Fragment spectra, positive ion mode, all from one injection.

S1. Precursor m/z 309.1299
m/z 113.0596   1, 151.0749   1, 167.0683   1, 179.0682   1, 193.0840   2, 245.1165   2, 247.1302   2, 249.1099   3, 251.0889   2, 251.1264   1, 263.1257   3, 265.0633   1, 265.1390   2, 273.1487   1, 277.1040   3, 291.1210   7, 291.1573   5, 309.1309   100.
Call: Ion formula probably C14H22NaO6+. tR 4.5 min.

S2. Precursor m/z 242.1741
m/z 88.0749   1 = C4H10NO+ (C9H14O2 lost), 107.0848   1 = C8H11+ (C5H13NO3 lost), 126.0907   6 = C7H12NO+ (C6H12O2 lost), 144.1011   15 = C7H14NO2+ (C6H10O lost), 154.1209   1, 168.1374   22 = C10H18NO+ (C3H6O2 lost), 175.0031   1, 182.1521   2, 200.1631   1 = C11H22NO2+ (C2H2O lost), 224.1264   2, 224.1633   7 = C13H22NO2+ (H2O lost), 242.1738   100 = C13H24NO3+ precursor.
Call: C13H24NO3+; most likely C13H23NO3 as [M+H]+. No structure assigned. Confidence 0.76. tR 1.8 min.

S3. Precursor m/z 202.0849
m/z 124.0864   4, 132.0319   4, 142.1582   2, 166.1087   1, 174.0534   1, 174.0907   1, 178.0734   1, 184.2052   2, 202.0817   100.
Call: Losses from the precursor: CO to 174.0907, C2H4 to 174.0534, HCl to 166.1087. Low-mass fragments fit 124.0864 C6H10N3+. tR 5.7 min.

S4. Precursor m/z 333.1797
m/z 165.0541   100 = C9H9O3+ (C9H16N2O lost), 273.1835   5, 287.1996   4, 315.1955   5.
Call: Tentatively Isoxaben, CCC(C)(CC)c1cc(NC(=O)c2c(OC)cccc2OC)on1 (C18H24N2O4, [M+H]+). Confidence 0.53. tR 8.7 min.
Possible structures for C18H24N2O4 [M+H]+ (probability): Isoxaben, CCC(C)(CC)c1cc(NC(=O)c2c(OC)cccc2OC)on1: 53%; none of these: 47%

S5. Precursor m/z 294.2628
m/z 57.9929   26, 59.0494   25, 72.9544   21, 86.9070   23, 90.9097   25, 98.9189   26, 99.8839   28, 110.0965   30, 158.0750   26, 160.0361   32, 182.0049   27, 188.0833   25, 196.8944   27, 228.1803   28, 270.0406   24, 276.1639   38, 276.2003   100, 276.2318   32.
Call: Low-mass fragments fit 59.0494 C3H7O+. tR 7.3 min.

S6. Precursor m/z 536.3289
m/z 349.2082   20 = C17H30N2NaO4+ (C9H17NO3 lost), 363.2239   17 = C18H32N2NaO4+ (C8H15NO3 lost), 536.3284   100 = C26H47N3NaO7+ precursor.
Call: Ion formula probably C26H47N3NaO7+. Confidence 0.67. tR 5.5 min.

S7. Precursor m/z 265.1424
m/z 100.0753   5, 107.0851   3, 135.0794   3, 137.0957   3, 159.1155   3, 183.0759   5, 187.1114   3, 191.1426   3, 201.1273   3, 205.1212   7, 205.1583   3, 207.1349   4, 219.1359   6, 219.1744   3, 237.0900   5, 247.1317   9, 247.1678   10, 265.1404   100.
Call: Losses from the precursor: H2O to 247.1317, CH2O2 to 219.1359, C2H4O2 to 205.1212, C2H2O3 to 191.1426. Low-mass fragments fit 137.0957 C9H13O+, 107.0851 C8H11+, 100.0753 C5H10NO+. tR 6.7 min.

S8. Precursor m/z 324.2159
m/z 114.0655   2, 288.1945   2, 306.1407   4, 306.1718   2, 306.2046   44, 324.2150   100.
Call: Losses from the precursor: H2O to 306.2046. Candidate ion formulas, none certain: C18H30NO4+ (39% of fragment height). Top candidate: [M+H]+ of C18H29NO4. Assuming C18H30NO4+: peaks explained: 306.2046 C18H28NO3+, 288.1945 C18H26NO2+. tR 3.7 min.

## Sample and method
Source given for the study: environmental samples
Acquired on: LTQ Orbitrap Elite
Material: sea spray aerosol on filter
Title: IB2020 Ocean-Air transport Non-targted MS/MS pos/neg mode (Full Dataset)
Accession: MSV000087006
